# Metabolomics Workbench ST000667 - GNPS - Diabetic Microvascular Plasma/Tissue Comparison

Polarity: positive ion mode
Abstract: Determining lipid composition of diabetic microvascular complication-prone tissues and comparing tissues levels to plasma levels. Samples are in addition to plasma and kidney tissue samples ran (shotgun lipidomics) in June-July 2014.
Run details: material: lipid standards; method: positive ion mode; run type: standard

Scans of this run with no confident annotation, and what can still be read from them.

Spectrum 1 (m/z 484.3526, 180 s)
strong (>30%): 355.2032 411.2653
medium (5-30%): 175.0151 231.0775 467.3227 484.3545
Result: Formula candidates: C29H46N3O3+ (87% of fragment height); C25H52NNaO4P+ (95% of fragment height). Assuming C29H46N3O3+: assigned ions: 411.2653 C25H35N2O3+, 355.2032 C21H27N2O3+, 231.0775 C12H11N2O3+. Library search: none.

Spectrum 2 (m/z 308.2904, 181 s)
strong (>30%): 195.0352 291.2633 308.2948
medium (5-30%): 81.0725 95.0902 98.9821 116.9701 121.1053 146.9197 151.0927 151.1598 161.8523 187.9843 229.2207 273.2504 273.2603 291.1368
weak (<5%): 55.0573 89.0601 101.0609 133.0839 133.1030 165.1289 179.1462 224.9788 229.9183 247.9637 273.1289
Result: Mass differences fit NH3 to 291.2633. Small ions: 101.0609 C5H9O2+, 89.0601 C4H9O2+. Formula: undetermined. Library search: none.

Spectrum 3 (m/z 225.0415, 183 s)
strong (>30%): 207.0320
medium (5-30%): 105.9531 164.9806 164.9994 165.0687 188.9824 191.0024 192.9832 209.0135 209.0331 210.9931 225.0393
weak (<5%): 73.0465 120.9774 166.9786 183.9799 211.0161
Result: Reads as siloxane background ion. (p = 0.95)

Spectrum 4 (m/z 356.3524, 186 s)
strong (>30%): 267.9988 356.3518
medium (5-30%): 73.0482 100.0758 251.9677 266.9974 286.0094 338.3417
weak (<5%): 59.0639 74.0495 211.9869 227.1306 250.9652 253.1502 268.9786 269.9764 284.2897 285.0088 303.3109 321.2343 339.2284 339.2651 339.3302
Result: Tentative composition C22H46NO2+.

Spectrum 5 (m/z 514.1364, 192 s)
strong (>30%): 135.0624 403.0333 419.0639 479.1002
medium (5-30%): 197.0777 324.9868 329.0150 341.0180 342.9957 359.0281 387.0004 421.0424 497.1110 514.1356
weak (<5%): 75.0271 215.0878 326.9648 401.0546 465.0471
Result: Mass differences fit NH3 to 497.1110, H2O + NH3 to 479.1002. Formula: undetermined. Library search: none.

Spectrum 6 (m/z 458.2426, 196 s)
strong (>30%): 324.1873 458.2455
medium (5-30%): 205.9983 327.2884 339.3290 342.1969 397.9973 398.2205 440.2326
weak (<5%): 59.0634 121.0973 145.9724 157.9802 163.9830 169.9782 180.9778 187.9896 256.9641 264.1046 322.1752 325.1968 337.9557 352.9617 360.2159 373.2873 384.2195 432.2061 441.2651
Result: Mass differences fit H2O to 440.2326, C2H4O2 to 398.2205. Formula: undetermined. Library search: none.

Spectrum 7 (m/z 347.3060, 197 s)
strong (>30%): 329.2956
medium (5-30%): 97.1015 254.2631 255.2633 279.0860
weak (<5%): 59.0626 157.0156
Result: Mass differences fit H2O to 329.2956. Formula candidates: C22H39N2O+ (45% of fragment height); C20H44O2P+ (45% of fragment height). If right, neutral C22H38N2O, [M+H]+. Assuming C22H39N2O+: fragments: 329.2956 C22H37N2+, 97.1015 C7H13+. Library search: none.

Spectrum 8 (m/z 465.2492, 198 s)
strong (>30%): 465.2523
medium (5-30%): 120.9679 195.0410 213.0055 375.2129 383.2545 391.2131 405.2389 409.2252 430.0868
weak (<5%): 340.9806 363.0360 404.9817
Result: Formula candidates: C26H33N4O4+ (72% of fragment height). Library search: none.

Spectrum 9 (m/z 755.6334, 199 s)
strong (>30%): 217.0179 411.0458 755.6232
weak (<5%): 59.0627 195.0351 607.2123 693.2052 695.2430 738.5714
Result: Formula candidates: C43H89NaO6P+ (69% of fragment height). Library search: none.

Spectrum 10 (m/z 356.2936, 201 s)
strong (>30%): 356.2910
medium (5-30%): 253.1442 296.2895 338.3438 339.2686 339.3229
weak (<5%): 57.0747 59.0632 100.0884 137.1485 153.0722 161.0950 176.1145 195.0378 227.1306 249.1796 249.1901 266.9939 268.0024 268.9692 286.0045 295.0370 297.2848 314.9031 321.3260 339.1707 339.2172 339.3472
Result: The ion is C22H39NNaO+. Another ion of the same compound would help confirm this.

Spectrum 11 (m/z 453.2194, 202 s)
strong (>30%): 259.0628 327.0776 [C18H16O4P+ (C9H18 lost)] 369.1233 [C21H22O4P+ (C6H12 lost)] 411.1711 [C24H28O4P+ (C3H6 lost)] 453.2184 [C27H34O4P+ (precursor)]
medium (5-30%): 216.9471 217.0158 239.1516 288.9876 327.1011 332.9663 333.1330 346.9233 349.0057 370.9222 392.8936 392.9366 392.9772 393.1227 416.9851 435.3367 436.3818
weak (<5%): 195.0333 221.1432 270.3006 349.0458 350.8894 390.9696
Result: Ion C27H34O4P+, likely [M+H]+ of C27H33O4P; structure open. (p = 0.78).
Ranked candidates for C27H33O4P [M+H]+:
  Tris(4-isopropylphenyl) phosphate, CC(C)c1ccc(OP(=O)(Oc2ccc(C(C)C)cc2)Oc2ccc(C(C)C)cc2)cc1, p=0.30
  Tris(2-isopropylphenyl) phosphate, CC(C)c1ccccc1OP(=O)(Oc1ccccc1C(C)C)Oc1ccccc1C(C)C, p=0.25
  CC(C)c1ccc(OP(=O)(Oc2cccc(C(C)C)c2)Oc2ccccc2C(C)C)cc1, p=0.06
  tris(3-propan-2-ylphenyl) phosphate, CC(C)c1cccc(OP(=O)(Oc2cccc(C(C)C)c2)Oc2cccc(C(C)C)c2)c1, p=0.05
  other, p=0.34

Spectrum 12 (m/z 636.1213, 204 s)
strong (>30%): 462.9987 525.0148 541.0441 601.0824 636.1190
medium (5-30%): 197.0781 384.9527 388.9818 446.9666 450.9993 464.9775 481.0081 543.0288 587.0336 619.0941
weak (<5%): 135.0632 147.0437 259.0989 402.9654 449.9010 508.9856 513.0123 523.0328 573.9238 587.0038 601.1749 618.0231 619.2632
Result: Mass differences fit NH3 to 619.0941, H2O + NH3 to 601.0824. Formula: undetermined. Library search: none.

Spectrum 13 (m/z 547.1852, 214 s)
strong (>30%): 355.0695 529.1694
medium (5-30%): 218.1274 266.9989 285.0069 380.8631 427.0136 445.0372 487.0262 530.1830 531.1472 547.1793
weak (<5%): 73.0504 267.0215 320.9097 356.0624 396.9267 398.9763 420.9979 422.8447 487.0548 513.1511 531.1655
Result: Reads as siloxane background ion. (p = 0.95)

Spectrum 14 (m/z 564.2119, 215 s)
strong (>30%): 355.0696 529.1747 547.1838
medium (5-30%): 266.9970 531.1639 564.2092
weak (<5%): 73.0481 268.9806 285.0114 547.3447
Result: Reads as siloxane background ion. (p = 0.95)

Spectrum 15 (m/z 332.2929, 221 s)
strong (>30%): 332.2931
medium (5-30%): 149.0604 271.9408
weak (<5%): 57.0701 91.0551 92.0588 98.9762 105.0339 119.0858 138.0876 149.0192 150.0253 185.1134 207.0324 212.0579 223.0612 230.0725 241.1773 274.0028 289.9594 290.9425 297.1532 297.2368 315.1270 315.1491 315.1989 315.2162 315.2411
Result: Tentative composition C20H39NNaO+. Another ion of the same compound would help confirm this.

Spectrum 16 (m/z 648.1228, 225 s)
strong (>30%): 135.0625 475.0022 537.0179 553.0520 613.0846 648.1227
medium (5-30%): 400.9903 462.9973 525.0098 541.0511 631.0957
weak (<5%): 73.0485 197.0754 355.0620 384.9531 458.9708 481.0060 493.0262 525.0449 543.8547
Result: Mass differences fit NH3 to 631.0957, H2O + NH3 to 613.0846. Formula: undetermined. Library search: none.

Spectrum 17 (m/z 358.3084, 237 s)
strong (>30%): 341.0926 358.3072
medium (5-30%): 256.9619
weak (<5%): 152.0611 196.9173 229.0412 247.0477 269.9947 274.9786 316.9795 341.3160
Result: The ion is C22H41NNaO+. Another ion of the same compound would help confirm this.

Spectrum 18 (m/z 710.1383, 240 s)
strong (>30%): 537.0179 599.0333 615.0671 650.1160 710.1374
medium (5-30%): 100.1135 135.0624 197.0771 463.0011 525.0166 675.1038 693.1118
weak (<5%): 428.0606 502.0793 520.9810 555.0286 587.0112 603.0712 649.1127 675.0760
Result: Mass differences fit H2O + NH3 to 675.1038, C2H4O2 to 650.1160. Small ions: 100.1135 C6H14N+. Formula: undetermined. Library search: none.

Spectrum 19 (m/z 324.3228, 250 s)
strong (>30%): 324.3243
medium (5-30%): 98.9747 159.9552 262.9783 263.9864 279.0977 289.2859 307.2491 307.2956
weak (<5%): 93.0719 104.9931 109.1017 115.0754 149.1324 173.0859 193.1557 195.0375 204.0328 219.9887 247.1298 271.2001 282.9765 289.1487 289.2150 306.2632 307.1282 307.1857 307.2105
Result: Tentative composition C21H42NO+. A better scan would help confirm this.
